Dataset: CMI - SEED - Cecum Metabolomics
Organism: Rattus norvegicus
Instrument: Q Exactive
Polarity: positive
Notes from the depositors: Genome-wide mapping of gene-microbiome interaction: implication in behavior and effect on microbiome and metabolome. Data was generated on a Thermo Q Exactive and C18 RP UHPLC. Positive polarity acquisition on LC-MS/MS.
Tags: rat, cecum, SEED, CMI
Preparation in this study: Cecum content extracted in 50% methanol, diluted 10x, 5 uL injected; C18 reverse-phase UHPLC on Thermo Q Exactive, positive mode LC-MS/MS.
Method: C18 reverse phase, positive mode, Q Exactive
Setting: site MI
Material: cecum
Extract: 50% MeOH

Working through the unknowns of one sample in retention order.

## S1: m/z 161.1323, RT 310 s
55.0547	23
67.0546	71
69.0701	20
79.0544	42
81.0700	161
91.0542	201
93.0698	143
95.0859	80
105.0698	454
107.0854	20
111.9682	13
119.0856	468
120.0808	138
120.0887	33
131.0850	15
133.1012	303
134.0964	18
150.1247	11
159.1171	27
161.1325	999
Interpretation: Precursor loses C2H4 to 133.1012, C3H6 to 119.0856, C4H8 to 105.0698, C5H8 to 93.0698. Ranked ion formulas (unconfirmed): C12H17+ 0.89. Under C12H17+: assigned ions: 133.1012 C10H13+, 119.0856 C9H11+, 107.0854 C8H11+, 105.0698 C8H9+, 95.0859 C7H11+, 93.0698 C7H9+, 91.0542 C7H7+, 81.0700 C6H9+, 79.0544 C6H7+, 69.0701 C5H9+, 67.0546 C5H7+, 55.0547 C4H7+.

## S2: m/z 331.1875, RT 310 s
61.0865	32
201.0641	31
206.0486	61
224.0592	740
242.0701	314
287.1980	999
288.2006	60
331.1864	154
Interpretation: Ion C18H28NaO4+, likely [M+Na]+ of C18H28O4; structure open.

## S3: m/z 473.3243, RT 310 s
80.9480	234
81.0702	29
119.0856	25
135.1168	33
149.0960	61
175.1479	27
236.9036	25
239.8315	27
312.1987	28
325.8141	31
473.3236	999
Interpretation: Tentative composition C29H45O5+. This scan alone may not settle the call.

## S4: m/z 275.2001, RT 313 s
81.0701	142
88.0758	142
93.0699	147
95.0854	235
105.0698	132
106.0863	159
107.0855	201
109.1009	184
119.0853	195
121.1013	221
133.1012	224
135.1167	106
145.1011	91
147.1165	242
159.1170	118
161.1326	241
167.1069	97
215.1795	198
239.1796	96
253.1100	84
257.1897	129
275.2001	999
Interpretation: Precursor loses H2O to 257.1897, 2 H2O to 239.1796, C2H4O2 to 215.1795. Fragments with one fitting formula: 167.1069 C10H15O2+, 161.1326 C12H17+, 159.1170 C12H15+, 147.1165 C11H15+, 145.1011 C11H13+, 135.1167 C10H15+, 133.1012 C10H13+, 121.1013 C9H13+, 119.0853 C9H11+, 109.1009 C8H13+, 107.0855 C8H11+, 105.0698 C8H9+, 95.0854 C7H11+, 93.0699 C7H9+, 81.0701 C6H9+.

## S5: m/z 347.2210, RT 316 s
85.0649	531 C5H9O+
106.0230	47
166.8600	50
184.2073	51
229.1591	70 C16H21O+
267.1718	89
269.1895	283 C19H25O+ (loss of C2H6O3)
347.2208	999 C21H31O4+ (precursor)
Interpretation: Ion C21H31O4+, likely [M+H]+ of C21H30O4; structure open. Class: Steroids and steroid derivatives. Estimated probability 0.85.
Chance of each structure for C21H30O4 [M+H]+: CC(=O)C1CCC2C3C(=O)C=C4CC(O)CCC4(C)C3C(O)CC12C (15%); 6beta,11alpha-Dihydroxyprogesterone, CC(=O)C1CCC2C3CC(O)C4=CC(=O)CCC4(C)C3C(O)CC12C (11%); CC(=O)C1CCC2C3CC(O)C4=CC(=O)CC(O)C4(C)C3CCC12C (6%); something else (68%)

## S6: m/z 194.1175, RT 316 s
58.0655	182 C3H8N+
71.9521	168
107.0498	18
111.9682	87
112.9664	21
112.9784	65
129.9790	46
130.9889	54
133.1021	16
135.0439	621 C8H7O2+ (loss of C3H9N)
135.1170	25 C10H15+ (loss of CHNO2)
148.9774	52
149.1317	13
194.1173	999 C11H16NO2+ (precursor)
Interpretation: Ion C11H16NO2+, likely [M]+ of C11H16NO2; structure open. Estimated probability 0.81.
Chance of each structure for C11H16NO2 [M]+: (4-carboxyphenyl)methyl-trimethylazanium, C[N+](C)(C)Cc1ccc(C(=O)O)cc1 (48%); (3-carboxyphenyl)methyl-trimethylazanium, C[N+](C)(C)Cc1cccc(C(=O)O)c1 (3%); something else (49%)

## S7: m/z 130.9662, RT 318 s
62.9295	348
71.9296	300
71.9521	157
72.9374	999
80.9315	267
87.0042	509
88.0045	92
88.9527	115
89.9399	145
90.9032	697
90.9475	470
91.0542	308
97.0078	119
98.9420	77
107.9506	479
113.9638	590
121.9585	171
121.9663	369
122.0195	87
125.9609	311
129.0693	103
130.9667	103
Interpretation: Reads as inorganic or metal-containing ion. Estimated probability 0.80.

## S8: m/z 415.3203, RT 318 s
81.0702	132 C6H9+
83.0860	118 C6H11+
95.0859	231 C7H11+
97.1014	208 C7H13+
105.0702	128 C8H9+
107.0858	521 C8H11+
109.1016	165 C8H13+
119.0854	401 C9H11+
133.1015	262 C10H13+
147.1172	421 C11H15+
159.1175	537 C12H15+
161.1331	199 C12H17+
164.0404	107
173.1326	143 C13H17+
187.1482	196 C14H19+
213.1644	117 C16H21+
289.2169	409 C19H29O2+
303.2312	272 C20H31O2+
375.2524	784
397.3117	999
398.3139	147
415.3245	533 C27H43O3+ (precursor)
Interpretation: Composition C27H43O3+; not identified further. Class: Steroids and steroid derivatives. Estimated probability 1.00.
Chance of each structure for C27H46O5 [M+H-2H2O]+: trihydroxycholestanoic acid, CC(CCCC(C)C1CCC2C3C(O)CC4CC(O)CCC4(C)C3CC(O)C12C)C(=O)O (14%); something else (86%)

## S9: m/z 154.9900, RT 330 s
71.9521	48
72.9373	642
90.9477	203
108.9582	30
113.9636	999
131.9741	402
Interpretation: Reads as inorganic or metal-containing ion. Estimated probability 0.80.

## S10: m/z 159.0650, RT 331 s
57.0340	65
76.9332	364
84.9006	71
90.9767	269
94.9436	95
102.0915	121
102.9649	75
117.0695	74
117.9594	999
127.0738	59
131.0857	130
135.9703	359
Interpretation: Reads as inorganic or metal-containing ion. This scan alone may not settle the call. Estimated probability 0.78.

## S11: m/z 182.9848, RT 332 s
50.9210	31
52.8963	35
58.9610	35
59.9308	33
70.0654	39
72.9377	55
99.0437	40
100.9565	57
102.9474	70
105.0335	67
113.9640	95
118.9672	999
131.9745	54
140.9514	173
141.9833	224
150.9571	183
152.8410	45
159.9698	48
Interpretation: Reads as inorganic or metal-containing ion. Estimated probability 0.80.

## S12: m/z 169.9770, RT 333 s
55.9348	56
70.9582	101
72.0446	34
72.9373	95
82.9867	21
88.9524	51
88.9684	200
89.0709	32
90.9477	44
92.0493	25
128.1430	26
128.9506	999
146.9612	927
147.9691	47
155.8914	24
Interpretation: Reads as inorganic or metal-containing ion. Estimated probability 0.80.

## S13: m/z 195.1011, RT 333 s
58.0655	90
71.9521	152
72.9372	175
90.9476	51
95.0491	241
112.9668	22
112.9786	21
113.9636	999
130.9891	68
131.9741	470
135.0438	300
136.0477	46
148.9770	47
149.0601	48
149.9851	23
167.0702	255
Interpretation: Ion C11H15O3+, likely [M+H]+ of C11H14O3; structure open. Some main peaks are unassigned, so the spectrum may be mixed.

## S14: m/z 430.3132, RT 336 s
58.9059	45
58.9395	49
75.0265	999 C3H7S+
81.0700	97 C6H9+
82.0307	51
92.0528	242 C3H10NS+
159.1179	55
174.0945	71 C8H16NOS+
215.1796	104 C16H23+
290.6983	60
370.2657	62
430.3139	488 C27H44NOS+ (precursor)
Interpretation: Ion C27H44NOS+, likely [M+H-2H2O]+ of C27H47NO3S; structure open. This scan alone may not settle the call. Estimated probability 0.76.
Chance of each structure for C27H47NO3S [M+H-2H2O]+: CSCCNC(=O)CCC(C)C1CCC2C3C(O)CC4CC(O)CCC4(C)C3CCC12C (17%); CSCCNC(=O)CCC(C)C1CCC2C3CC(O)C4CC(O)CCC4(C)C3CCC12C (in silico) (8%); CSCCNC(=O)CCC(C)C1CCC2C3CCC4CC(O)CCC4(C)C3CC(O)C12C (3%); something else (72%)

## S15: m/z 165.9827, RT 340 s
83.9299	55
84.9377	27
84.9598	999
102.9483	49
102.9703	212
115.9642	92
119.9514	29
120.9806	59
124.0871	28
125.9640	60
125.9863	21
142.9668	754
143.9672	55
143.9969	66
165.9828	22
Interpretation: Reads as inorganic or metal-containing ion. Estimated probability 0.80.

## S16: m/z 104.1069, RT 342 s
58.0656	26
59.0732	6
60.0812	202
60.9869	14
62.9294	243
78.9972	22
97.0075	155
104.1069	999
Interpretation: Composition C5H14NO+; not identified further. Possibly formed in the source.

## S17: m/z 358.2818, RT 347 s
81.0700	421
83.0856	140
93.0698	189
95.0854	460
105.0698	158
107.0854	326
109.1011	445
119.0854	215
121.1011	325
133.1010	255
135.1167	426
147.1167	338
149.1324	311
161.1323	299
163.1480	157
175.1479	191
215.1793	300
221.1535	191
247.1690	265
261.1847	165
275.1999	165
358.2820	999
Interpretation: Fragments with one fitting formula: 163.1480 C12H19+, 161.1323 C12H17+, 149.1324 C11H17+, 147.1167 C11H15+, 135.1167 C10H15+, 133.1010 C10H13+, 121.1011 C9H13+, 119.0854 C9H11+, 109.1011 C8H13+, 107.0854 C8H11+, 105.0698 C8H9+, 95.0854 C7H11+, 93.0698 C7H9+, 83.0856 C6H11+, 81.0700 C6H9+.

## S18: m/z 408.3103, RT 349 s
95.0856	25
107.0855	29
119.0857	22
121.1012	25
133.1009	24
135.1167	21
147.1166	28
159.1167	60 C12H15+
161.1329	24
173.1328	22
175.1485	23
187.1477	24
213.1642	81 C16H21+
225.1633	21
319.2426	97 C24H31+ (loss of H11NO4)
337.2523	430 C24H33O+ (loss of H9NO3)
338.2545	58
355.2630	999 C24H35O2+ (loss of 2 H2O + NH3)
356.2657	169
373.2739	236 C24H37O3+ (loss of H2O + NH3)
374.2777	60
408.3127	31 C24H42NO4+ (precursor)
Interpretation: Tentatively 7alpha-hydroxy-3-oxo-5beta-cholan-24-oate, CC(CCC(=O)O)C1CCC2C3C(O)CC4CC(=O)CCC4(C)C3CCC12C or a related isomer (C24H38O4, [M+NH4]+). Class: Steroids and steroid derivatives. Estimated probability 0.68.
Chance of each structure for C24H38O4 [M+NH4]+: Apocholic acid, CC(CCC(=O)O)C1CCC2=C3CCC4CC(O)CCC4(C)C3CC(O)C21C (30%); 7alpha-hydroxy-3-oxo-5beta-cholan-24-oate, CC(CCC(=O)O)C1CCC2C3C(O)CC4CC(=O)CCC4(C)C3CCC12C (12%); something else (58%)

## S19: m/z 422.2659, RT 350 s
60.0448	72 C2H6NO+
69.0702	100 C5H9+
81.0698	365 C6H9+
82.0650	134 C5H8N+
93.0694	86 C7H9+
95.0855	355 C7H11+
109.1013	238 C8H13+
110.0969	63 C7H12N+
119.0855	95 C9H11+
145.1012	84 C11H13+
147.1162	72 C11H15+
161.1326	59 C12H17+
173.0215	77 C3H10O6P+
175.1484	85 C13H19+
186.1378	70
187.1479	232 C14H19+
250.2526	999 C17H32N+
251.2560	106
268.2635	378 C17H34NO+
310.9479	59
404.2559	125 C20H39NO5P+ (loss of H2O)
422.2661	331 C20H41NO6P+ (precursor)
Interpretation: Tentative composition C20H41NO6P+. Estimated probability 0.69.

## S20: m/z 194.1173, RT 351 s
58.0656	209 C3H8N+
64.9779	14
70.9418	20
71.9521	270
107.0487	15
111.9680	125
112.9665	48
112.9783	61
129.9789	52
130.9666	26
130.9778	16
130.9886	91
133.1011	20
135.0439	670 C8H7O2+ (loss of C3H9N)
135.1164	25
136.0470	23
148.9768	88
149.0595	17
175.1478	26
194.1172	999 C11H16NO2+ (precursor)
Interpretation: Ion C11H16NO2+, likely [M]+ of C11H16NO2; structure open. Estimated probability 0.80.
Chance of each structure for C11H16NO2 [M]+: (4-carboxyphenyl)methyl-trimethylazanium, C[N+](C)(C)Cc1ccc(C(=O)O)cc1 (48%); (3-carboxyphenyl)methyl-trimethylazanium, C[N+](C)(C)Cc1cccc(C(=O)O)c1 (3%); something else (49%)

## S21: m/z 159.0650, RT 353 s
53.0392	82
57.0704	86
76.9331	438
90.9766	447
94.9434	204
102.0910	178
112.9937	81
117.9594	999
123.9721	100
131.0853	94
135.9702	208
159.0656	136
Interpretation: Reads as inorganic or metal-containing ion. This scan alone may not settle the call. Estimated probability 0.78.

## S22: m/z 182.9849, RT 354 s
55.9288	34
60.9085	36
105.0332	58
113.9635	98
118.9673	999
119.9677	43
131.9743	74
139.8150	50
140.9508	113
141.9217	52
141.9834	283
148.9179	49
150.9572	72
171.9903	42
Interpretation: Reads as inorganic or metal-containing ion. Estimated probability 0.80.
